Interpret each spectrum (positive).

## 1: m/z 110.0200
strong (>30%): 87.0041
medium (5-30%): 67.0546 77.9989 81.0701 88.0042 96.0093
No formula scored well. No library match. Retention time: 5.4 min.

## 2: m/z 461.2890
strong (>30%): 126.0220 251.1787 [C19H23+] 269.1898 [C19H25O+] 287.2007 [C19H27O2+] 337.2524 [C24H33O+]
medium (5-30%): 95.0857 [C7H11+] 99.0442 [C5H7O2+] 133.1015 [C10H13+] 159.1169 [C12H15+] 209.1330 [C16H17+]
Ion C27H41O6+, likely [M+H]+ of C27H40O6; structure open. Likely class: Steroids and steroid derivatives. Estimated probability 0.87. Retention time: 5.4 min.

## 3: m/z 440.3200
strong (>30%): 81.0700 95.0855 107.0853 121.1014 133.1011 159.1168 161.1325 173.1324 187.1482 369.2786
Small ions: 173.1324 C13H17+, 161.1325 C12H17+, 159.1168 C12H15+, 133.1011 C10H13+, 121.1014 C9H13+, 107.0853 C8H11+, 95.0855 C7H11+, 81.0700 C6H9+. Tentative formulas, best first: C25H46NO3S+, score 0.35; C21H46NO8+, score 0.11. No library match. Retention time: 5.4 min.

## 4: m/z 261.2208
strong (>30%): 93.0700 [C7H9+] 95.0855 [C7H11+] 107.0855 [C8H11+] 121.1012 [C9H13+] 131.0854 [C10H11+] 159.1167 [C12H15+] 243.2108 [C18H27+ loss of H2O] 261.2211 [C18H29O+ (precursor)]
medium (5-30%): 81.0700 [C6H9+] 147.1168 [C11H15+]
Tentatively the lipid FA 18:3 (C18H30O2, [M+H-H2O]+). Estimated probability 0.53. Retention time: 5.4 min.

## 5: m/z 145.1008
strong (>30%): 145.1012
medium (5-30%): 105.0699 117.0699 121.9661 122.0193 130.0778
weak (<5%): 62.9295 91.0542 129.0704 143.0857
Ion formula probably C11H13+. Possibly formed in the source. Retention time: 5.4 min.

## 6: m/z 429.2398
strong (>30%): 81.0703 [C6H9+] 95.0855 [C7H11+] 107.0856 [C8H11+] 109.1012 [C8H13+] 121.1012 [C9H13+] 133.1014 [C10H13+] 159.1169 [C12H15+] 161.1329 [C12H17+] 411.3245 429.2399 [C24H38KO4+ (precursor)]
Ion C24H38KO4+, likely [M+K]+ of C24H38O4; structure open. This ion alone may not settle the call. Estimated probability 0.72. Retention time: 5.4 min.

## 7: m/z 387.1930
strong (>30%): 175.0155 331.1303 [C17H19N2O5+ loss of C4H8]
medium (5-30%): 57.0704 [C4H9+] 71.0495 [C4H7O+] 83.0492 [C5H7O+] 101.0597 [C5H9O2+] 115.0866 [C5H11N2O+] 231.0786 275.0677 [C13H11N2O5+] 387.1922 [C21H27N2O5+ (precursor)]
Ion formula probably C21H27N2O5+. Estimated probability 0.75. Retention time: 5.5 min.

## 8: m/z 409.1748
strong (>30%): 409.1752 [C21H26N2NaO5+ (precursor)]
medium (5-30%): 81.0700 [C6H9+] 95.0857 [C7H11+] 109.1009 [C8H13+] 133.1012 [C10H13+] 149.0963 [C10H13O+] 157.1012 [C12H13+] 362.3050
weak (<5%): 121.1010 [C9H13+] 159.1164 [C12H15+]
Ion formula probably C21H26N2NaO5+. This ion alone may not settle the call. Estimated probability 0.72. Retention time: 5.5 min.

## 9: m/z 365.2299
strong (>30%): 365.2294 [C19H34NaO5+ (precursor)]
medium (5-30%): 95.0857 [C7H11+] 347.2198 [C19H32NaO4+ loss of H2O]
weak (<5%): 81.0701 [C6H9+] 90.9478 98.9843 107.0855 [C8H11+] 121.1010 [C9H13+] 155.0102 253.0121
Ion formula probably C19H34NaO5+. Estimated probability 0.60. Retention time: 5.5 min.

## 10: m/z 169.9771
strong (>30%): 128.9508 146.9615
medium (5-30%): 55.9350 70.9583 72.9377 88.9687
Likely inorganic or metal-containing ion. Estimated probability 0.80. Retention time: 5.5 min.

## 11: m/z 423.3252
strong (>30%): 81.0700 [C6H9+] 95.0856 [C7H11+] 107.0854 [C8H11+] 109.1010 [C8H13+] 133.1014 [C10H13+] 149.0961 [C10H13O+] 159.1169 [C12H15+] 189.1272 [C13H17O+] 423.3253 [C29H43O2+ (precursor)]
medium (5-30%): 119.0855 [C9H11+]
Ion formula C29H43O2+; adduct and structure open. This scan alone may not settle the call. Estimated probability 0.98. Retention time: 5.5 min.

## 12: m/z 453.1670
strong (>30%): 453.1672 [C24H30KO6+ (precursor)]
medium (5-30%): 81.0698 [C6H9+] 93.0699 [C7H9+] 109.1013 [C8H13+] 121.1016 [C9H13+] 159.1170 [C12H15+] 173.1321 [C13H17+] 267.1196 281.1363 367.2151
Ion formula probably C24H30KO6+. This scan alone may not settle the call. Estimated probability 0.81. Retention time: 5.6 min.

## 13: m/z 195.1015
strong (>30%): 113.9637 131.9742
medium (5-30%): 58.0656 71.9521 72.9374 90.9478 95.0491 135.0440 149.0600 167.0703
Ion C11H15O3+, likely [M+H]+ of C11H14O3; structure open. Much of the strong signal is not assigned to this ion. Retention time: 5.6 min.

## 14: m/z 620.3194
strong (>30%): 230.0424 [C5H13NO7P+]
medium (5-30%): 413.2655 [C19H42O7P+] 620.3191 [C29H51NO11P+ (precursor)]
Ion formula probably C29H51NO11P+. This ion alone may not settle the call. Estimated probability 0.63. Retention time: 5.6 min.

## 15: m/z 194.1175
strong (>30%): 135.0440 [C8H7O2+ loss of C3H9N] 194.1175 [C11H16NO2+ (precursor)]
medium (5-30%): 58.0656 [C3H8N+] 71.9520 95.0490 [C6H7O+ loss of C5H9NO] 111.9683 112.9783 129.9788 135.1166 [C10H15+ loss of CHNO2] 148.9770
Ion C11H16NO2+, likely [M]+ of C11H16NO2; structure open. Estimated probability 0.78. Retention time: 5.6 min.
Structure candidates for C11H16NO2 [M]+, most likely first: 48% (4-carboxyphenyl)methyl-trimethylazanium, C[N+](C)(C)Cc1ccc(C(=O)O)cc1 | 3% (3-carboxyphenyl)methyl-trimethylazanium, C[N+](C)(C)Cc1cccc(C(=O)O)c1 | 49% other

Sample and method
Species: Mus musculus
Acquired on: Q Exactive
Preparation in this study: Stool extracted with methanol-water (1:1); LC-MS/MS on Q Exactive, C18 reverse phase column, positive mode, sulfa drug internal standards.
Treatment: MV
Extract: methanol-water (1:1)
Latitude and longitude as deposited: 42.06 N, 87.67 W
Method: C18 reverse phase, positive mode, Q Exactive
Strain: C57BL/6N
Material: stool
Sleep: sleep deprivation
Time: pre sleep deprivation
Data set: ONR Primary - Stool
Tags: sleep, GNPS, ONR, Stool, Metabolomics
